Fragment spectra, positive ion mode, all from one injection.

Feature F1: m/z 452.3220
m/z 55.0548, 9 C4H7+ / 57.0704, 11 C4H9+ / 89.0598, 100 C4H9O2+ / 90.9767, 10 / 91.8922, 8 / 101.0964, 12 C6H13O+ / 107.0704, 22 C4H11O3+ / 111.0444, 14 C6H7O2+ / 145.1226, 56 C8H17O2+ / 146.1261, 8 / 155.0704, 73 C8H11O3+ / 157.0865, 12 C8H13O3+ / 163.1328, 92 C8H19O3+ / 217.1075, 31 C10H17O5+ / 255.1595, 15 / 273.1700, 12 / 317.1969, 33 / 318.2007, 9
Result: Tentatively Bis[2-(2-butoxyethoxy)ethyl] hexandioate, CCCCOCCOCCOC(=O)CCCCC(=O)OCCOCCOCCCC (C22H42O8, [M+NH4]+). Observed at 5.5 min.
Ranked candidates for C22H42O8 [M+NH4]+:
  Bis[2-(2-butoxyethoxy)ethyl] hexandioate, CCCCOCCOCCOC(=O)CCCCC(=O)OCCOCCOCCCC, p=0.69
  bis[2-(2-butoxyethoxy)ethyl] 2-propylpropanedioate, CCCCOCCOCCOC(=O)C(CCC)C(=O)OCCOCCOCCCC, p=0.03
  something else, p=0.28

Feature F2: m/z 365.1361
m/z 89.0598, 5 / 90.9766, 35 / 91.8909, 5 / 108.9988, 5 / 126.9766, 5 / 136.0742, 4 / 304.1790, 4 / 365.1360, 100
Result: Ion formula probably C20H22NaO5+. A better scan would help confirm this. Observed at 5.5 min.

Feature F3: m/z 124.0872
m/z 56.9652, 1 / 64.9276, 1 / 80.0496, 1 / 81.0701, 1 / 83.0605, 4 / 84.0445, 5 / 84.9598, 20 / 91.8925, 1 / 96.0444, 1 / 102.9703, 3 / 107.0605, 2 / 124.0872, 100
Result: Ion formula probably C6H10N3+. This spectrum alone may not be enough to confirm it. Observed at 5.5 min.

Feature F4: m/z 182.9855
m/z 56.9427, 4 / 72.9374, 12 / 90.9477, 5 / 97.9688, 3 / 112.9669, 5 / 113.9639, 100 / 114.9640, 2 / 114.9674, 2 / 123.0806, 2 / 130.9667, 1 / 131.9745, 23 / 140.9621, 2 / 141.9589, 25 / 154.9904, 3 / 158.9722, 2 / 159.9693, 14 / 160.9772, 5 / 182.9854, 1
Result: Likely inorganic or metal-containing ion. Observed at 5.5 min.

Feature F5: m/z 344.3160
m/z 70.0654, 10 C4H8N+ / 81.0701, 6 C6H9+ / 88.0758, 100 C4H10NO+ / 89.0599, 13 / 89.9634, 5 / 90.9767, 71 / 95.0855, 6 C7H11+ / 105.0336, 8 / 106.0866, 24 C4H12NO2+ / 109.1012, 12 C8H13+ / 123.0804, 6 C8H11O+ / 163.0753, 8 / 164.0790, 6 / 205.1221, 6 / 236.9067, 7 / 283.2626, 29 / 299.2001, 13 / 344.3151, 24 C20H42NO3+ precursor
Result: [M+H]+ of C20H41NO3; a weak lead is N,N-bis(2-hydroxyethyl)hexadecanamide, CCCCCCCCCCCCCCCC(=O)N(CCO)CCO or something close to it. Likely class: Fatty Acyls. Observed at 5.6 min.
Ranked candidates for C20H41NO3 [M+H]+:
  N,N-bis(2-hydroxyethyl)hexadecanamide, CCCCCCCCCCCCCCCC(=O)N(CCO)CCO, p=0.54
  2-(2-hydroxyethylamino)ethyl hexadecanoate, CCCCCCCCCCCCCCCC(=O)OCCNCCO (in silico), p=0.05
  something else, p=0.41

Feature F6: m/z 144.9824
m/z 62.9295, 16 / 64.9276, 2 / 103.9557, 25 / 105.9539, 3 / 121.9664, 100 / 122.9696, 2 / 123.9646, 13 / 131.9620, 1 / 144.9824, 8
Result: Likely inorganic or metal-containing ion. Observed at 5.6 min.

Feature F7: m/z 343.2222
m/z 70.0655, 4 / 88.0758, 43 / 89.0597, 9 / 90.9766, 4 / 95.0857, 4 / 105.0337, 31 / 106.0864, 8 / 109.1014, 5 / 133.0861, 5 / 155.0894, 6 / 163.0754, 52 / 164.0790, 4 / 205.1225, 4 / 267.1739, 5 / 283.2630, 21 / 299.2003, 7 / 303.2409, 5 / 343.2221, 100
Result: By mass alone: 133.0861 C6H13O3+, 109.1014 C8H13+, 106.0864 C4H12NO2+, 95.0857 C7H11+, 89.0597 C4H9O2+, 88.0758 C4H10NO+, 70.0655 C4H8N+. Formula: undetermined. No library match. Observed at 5.6 min.

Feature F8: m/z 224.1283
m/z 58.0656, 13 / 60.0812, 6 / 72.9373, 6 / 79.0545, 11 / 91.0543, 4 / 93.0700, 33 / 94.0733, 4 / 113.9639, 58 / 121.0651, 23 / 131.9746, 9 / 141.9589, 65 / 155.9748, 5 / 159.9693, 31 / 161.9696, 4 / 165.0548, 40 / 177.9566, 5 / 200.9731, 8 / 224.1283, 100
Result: Ion formula C12H18NO3+; adduct and structure open. A better scan would help confirm this. Observed at 5.6 min.

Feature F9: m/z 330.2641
m/z 57.0704, 28 C4H9+ / 67.0547, 7 C5H7+ / 69.0703, 10 C5H9+ / 76.0396, 86 C2H6NO2+ / 81.0701, 15 C6H9+ / 83.0858, 9 C6H11+ / 90.9769, 12 / 93.0702, 8 C7H9+ / 95.0858, 14 C7H11+ / 97.1013, 12 C7H13+ / 109.1015, 12 C8H13+ / 121.1016, 11 C9H13+ / 127.1124, 11 C8H15O+ / 149.0599, 100 C9H9O2+ (C9H27NO2 lost) / 277.2165, 13 C18H29O2+ (2 H2O + NH3 lost) / 285.1857, 10 / 295.2270, 12 C18H31O3+ (H2O + NH3 lost) / 312.2541, 9 C18H34NO3+ (H2O lost)
Result: Ion C18H36NO4+, likely [M+H]+ of C18H35NO4; structure open. Observed at 5.6 min.
Ranked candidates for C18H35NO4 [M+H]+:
  3-hydroxyhexadecanoyl glycine, CCCCCCCCCCCCCC(O)CC(=O)NCC(=O)O, p=0.28
  something else, p=0.72

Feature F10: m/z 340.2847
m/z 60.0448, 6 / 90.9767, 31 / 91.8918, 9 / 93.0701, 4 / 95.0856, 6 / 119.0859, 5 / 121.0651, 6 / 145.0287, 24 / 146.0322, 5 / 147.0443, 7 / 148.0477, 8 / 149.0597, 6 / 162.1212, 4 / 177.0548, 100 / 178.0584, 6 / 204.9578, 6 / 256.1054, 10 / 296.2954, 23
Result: Ion formula probably C20H38NO3+. Observed at 5.6 min.

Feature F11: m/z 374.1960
m/z 67.0546, 2 / 69.0703, 6 C5H9+ / 81.0701, 5 C6H9+ / 83.0856, 4 / 90.9767, 5 / 95.0856, 4 / 97.0649, 3 / 97.1014, 3 / 99.0805, 3 / 105.0337, 24 C7H5O+ / 109.1013, 3 / 121.1015, 3 / 149.0966, 3 / 163.0755, 100 C10H11O2+ / 164.0792, 12 / 271.7302, 2 / 337.8847, 2 / 339.2897, 3
Result: Ion C21H28NO5+, likely [M+NH4]+ of C21H24O5; structure open. Likely class: Benzene and substituted derivatives. Observed at 5.6 min.
Ranked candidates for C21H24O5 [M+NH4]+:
  CC(COC(C)C(C)OC(=O)c1ccccc1)OC(=O)c1ccccc1 (in silico), p=0.16
  something else, p=0.84

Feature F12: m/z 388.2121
m/z 68.9843, 2 / 80.9484, 2 / 89.0598, 3 / 90.9766, 2 / 93.8832, 2 / 105.0336, 23 C7H5O+ / 124.8907, 2 / 133.0859, 2 / 146.9196, 2 / 155.8336, 2 / 163.0755, 100 C10H11O2+ / 164.0789, 12 / 179.0694, 2 / 202.0757, 2 / 225.7990, 2 / 343.2216, 3 / 346.3257, 2 / 355.2844, 6
Result: Ion formula C22H30NO5+; adduct and structure open. A better scan would help confirm this. Observed at 5.6 min.

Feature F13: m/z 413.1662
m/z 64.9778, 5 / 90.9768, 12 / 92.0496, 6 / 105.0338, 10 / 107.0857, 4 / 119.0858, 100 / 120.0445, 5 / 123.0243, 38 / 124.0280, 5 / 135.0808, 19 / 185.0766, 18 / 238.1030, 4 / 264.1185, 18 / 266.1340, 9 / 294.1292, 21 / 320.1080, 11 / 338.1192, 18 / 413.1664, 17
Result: By mass alone: 135.0808 C9H11O+, 119.0858 C9H11+, 92.0496 C6H6N+. Formula: undetermined. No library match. Observed at 5.6 min.

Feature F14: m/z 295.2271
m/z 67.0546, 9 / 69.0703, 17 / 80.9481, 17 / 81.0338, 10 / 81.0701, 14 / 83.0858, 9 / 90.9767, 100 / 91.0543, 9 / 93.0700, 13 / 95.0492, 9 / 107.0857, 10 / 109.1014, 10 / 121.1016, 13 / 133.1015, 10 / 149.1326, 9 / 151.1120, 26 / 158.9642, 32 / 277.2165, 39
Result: Ion C18H31O3+, likely [M+H]+ of C18H30O3; structure open. Some main peaks are unassigned, so the spectrum may be mixed. Observed at 5.6 min.

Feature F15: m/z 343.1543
m/z 86.0965, 1 / 105.0336, 63 C7H5O+ / 106.0370, 4 / 135.0443, 1 / 163.0754, 100 C10H11O2+ (C10H12O3 lost) / 164.0788, 11
Result: Tentatively Di(propylene glycol) dibenzoate, CC(COCC(C)OC(=O)c1ccccc1)OC(=O)c1ccccc1 (C20H22O5, [M+H]+). Likely class: Benzene and substituted derivatives. Observed at 5.7 min.
Ranked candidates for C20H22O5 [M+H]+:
  Di(propylene glycol) dibenzoate, CC(COCC(C)OC(=O)c1ccccc1)OC(=O)c1ccccc1, p=0.61
  2-(2-benzoyloxypropoxy)propyl benzoate, CC(COC(=O)c1ccccc1)OCC(C)OC(=O)c1ccccc1, p=0.11
  3-(3-benzoyloxypropoxy)propyl benzoate, O=C(OCCCOCCCOC(=O)c1ccccc1)c1ccccc1, p=0.10
  2-(1-benzoyloxypropan-2-yloxy)propyl benzoate, CC(COC(=O)c1ccccc1)OC(C)COC(=O)c1ccccc1, p=0.09
  something else, p=0.09

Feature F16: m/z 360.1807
m/z 105.0337, 33 C7H5O+ / 106.0370, 2 / 163.0755, 100 C10H11O2+ (C10H15NO3 lost) / 164.0789, 11
Result: Tentatively Di(propylene glycol) dibenzoate, CC(COCC(C)OC(=O)c1ccccc1)OC(=O)c1ccccc1 (C20H22O5, [M+NH4]+). Observed at 5.7 min.
Ranked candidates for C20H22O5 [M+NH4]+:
  Di(propylene glycol) dibenzoate, CC(COCC(C)OC(=O)c1ccccc1)OC(=O)c1ccccc1, p=0.63
  2-(2-benzoyloxypropoxy)propyl benzoate, CC(COC(=O)c1ccccc1)OCC(C)OC(=O)c1ccccc1, p=0.14
  2-(1-benzoyloxypropan-2-yloxy)propyl benzoate, CC(COC(=O)c1ccccc1)OC(C)COC(=O)c1ccccc1, p=0.06
  3-(3-benzoyloxypropoxy)propyl benzoate, O=C(OCCCOCCCOC(=O)c1ccccc1)c1ccccc1, p=0.04
  something else, p=0.13

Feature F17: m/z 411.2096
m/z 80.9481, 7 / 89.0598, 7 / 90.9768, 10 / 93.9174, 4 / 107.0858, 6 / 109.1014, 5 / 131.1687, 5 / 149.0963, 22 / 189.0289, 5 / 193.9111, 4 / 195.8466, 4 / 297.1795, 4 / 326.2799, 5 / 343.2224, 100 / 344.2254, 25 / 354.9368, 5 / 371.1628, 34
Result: By mass alone: 149.0963 C10H13O+, 107.0858 C8H11+, 89.0598 C4H9O2+. Formula: undetermined. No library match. Observed at 5.7 min.

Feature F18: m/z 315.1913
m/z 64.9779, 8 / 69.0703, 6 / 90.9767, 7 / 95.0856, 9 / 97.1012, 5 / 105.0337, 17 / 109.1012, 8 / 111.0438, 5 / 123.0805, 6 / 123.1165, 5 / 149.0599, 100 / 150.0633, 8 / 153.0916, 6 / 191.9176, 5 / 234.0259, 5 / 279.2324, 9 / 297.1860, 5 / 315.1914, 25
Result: By mass alone: 153.0916 C9H13O2+, 123.0805 C8H11O+, 109.1012 C8H13+, 97.1012 C7H13+, 95.0856 C7H11+, 69.0703 C5H9+. Tentative formulas, best first: C15H27N2O5+ (63% of fragment height). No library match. Observed at 5.7 min.

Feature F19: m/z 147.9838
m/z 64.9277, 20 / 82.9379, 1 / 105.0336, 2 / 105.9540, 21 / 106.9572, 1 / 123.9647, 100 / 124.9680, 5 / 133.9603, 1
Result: Likely inorganic or metal-containing ion. Observed at 5.7 min.

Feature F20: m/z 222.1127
m/z 58.0656, 45 C3H8N+ (C9H8O3 lost) / 91.0544, 13 C7H7+ (C5H9NO3 lost) / 93.0700, 10 C7H9+ (C5H7NO3 lost) / 112.9671, 9 / 113.9639, 57 / 119.0495, 52 C8H7O+ (C4H9NO2 lost) / 121.0650, 6 C8H9O+ (C4H7NO2 lost) / 131.9745, 10 / 135.0445, 12 C8H7O2+ (C4H9NO lost) / 140.9621, 13 / 141.9590, 67 / 158.9725, 9 / 159.9694, 30 / 163.0390, 12 C9H7O3+ (C3H9N lost) / 165.0549, 10 C9H9O3+ (C3H7N lost) / 178.1229, 45 C11H16NO+ (CO2 lost) / 179.1264, 6 / 222.1127, 100 C12H16NO3+ precursor
Result: Ion formula probably C12H16NO3+. Observed at 5.8 min.

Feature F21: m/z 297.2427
m/z 67.0546, 46 C5H7+ / 69.0702, 22 C5H9+ / 71.0495, 14 C4H7O+ / 71.0858, 22 C5H11+ / 81.0701, 71 C6H9+ / 83.0858, 27 C6H11+ / 93.0700, 20 C7H9+ / 95.0856, 100 C7H11+ / 97.1013, 21 C7H13+ / 107.0857, 15 C8H11+ (C10H22O3 lost) / 109.1014, 51 C8H13+ (C10H20O3 lost) / 121.1012, 24 C9H13+ (C9H20O3 lost) / 123.1171, 15 C9H15+ (C9H18O3 lost) / 135.1172, 15 C10H15+ (C8H18O3 lost) / 149.1327, 16 C11H17+ (C7H16O3 lost) / 261.2213, 27 C18H29O+ (2 H2O lost) / 279.2325, 54 C18H31O2+ (H2O lost) / 283.0309, 21
Result: A weak lead: FA 18:1;O2, C18H34O4, [M+H-H2O]+. Observed at 5.8 min.

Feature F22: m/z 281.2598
m/z 55.0548, 11 C4H7+ / 57.0704, 11 C4H9+ / 60.0450, 8 C2H6NO+ / 69.0703, 22 C5H9+ / 81.0701, 12 C6H9+ / 83.0857, 20 C6H11+ (C11H22N2O lost) / 93.0700, 8 C7H9+ (C10H24N2O lost) / 95.0857, 17 C7H11+ (C10H22N2O lost) / 97.1013, 16 C7H13+ (C10H20N2O lost) / 109.1013, 20 C8H13+ (C9H20N2O lost) / 111.1171, 14 C8H15+ (C9H18N2O lost) / 137.1327, 10 C10H17+ (C7H16N2O lost) / 168.1747, 9 C11H22N+ (C6H11NO lost) / 197.1655, 11 C11H21N2O+ (C6H12 lost) / 238.2530, 28 C16H32N+ (HNCO lost) / 239.2569, 8 / 240.2684, 12 / 281.2590, 100 C17H33N2O+ precursor
Result: Ion formula probably C17H33N2O+. Observed at 5.8 min.

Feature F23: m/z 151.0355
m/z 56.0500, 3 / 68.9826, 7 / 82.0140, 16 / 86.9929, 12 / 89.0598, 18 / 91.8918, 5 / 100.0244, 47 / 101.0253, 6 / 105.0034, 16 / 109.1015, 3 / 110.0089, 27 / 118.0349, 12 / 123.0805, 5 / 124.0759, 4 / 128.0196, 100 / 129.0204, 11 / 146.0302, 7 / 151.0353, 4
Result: Reads as magnesium adduct ion (MgC5H7N2O2+). Observed at 5.8 min.

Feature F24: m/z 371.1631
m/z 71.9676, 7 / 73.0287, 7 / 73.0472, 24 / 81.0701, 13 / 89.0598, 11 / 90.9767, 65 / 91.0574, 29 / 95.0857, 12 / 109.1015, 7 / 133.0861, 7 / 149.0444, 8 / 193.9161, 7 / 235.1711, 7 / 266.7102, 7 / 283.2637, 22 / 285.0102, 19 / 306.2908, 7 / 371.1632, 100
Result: Likely metal adduct ion. A better scan would help confirm this. Observed at 5.8 min.

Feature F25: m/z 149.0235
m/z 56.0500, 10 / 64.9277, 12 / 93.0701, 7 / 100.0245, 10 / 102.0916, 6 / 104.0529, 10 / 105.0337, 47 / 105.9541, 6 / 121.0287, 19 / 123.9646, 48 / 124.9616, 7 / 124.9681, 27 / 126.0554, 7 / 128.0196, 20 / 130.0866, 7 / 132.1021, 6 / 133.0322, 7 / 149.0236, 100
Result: Ion formula probably C8H5O3+. May be an in-source fragment. Observed at 5.8 min.

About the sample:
Source: Homo sapiens
Acquired on: Q Exactive
Study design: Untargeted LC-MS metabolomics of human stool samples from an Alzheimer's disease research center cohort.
This injection: material: stool
Study: U19 Stanford ADRC Samples
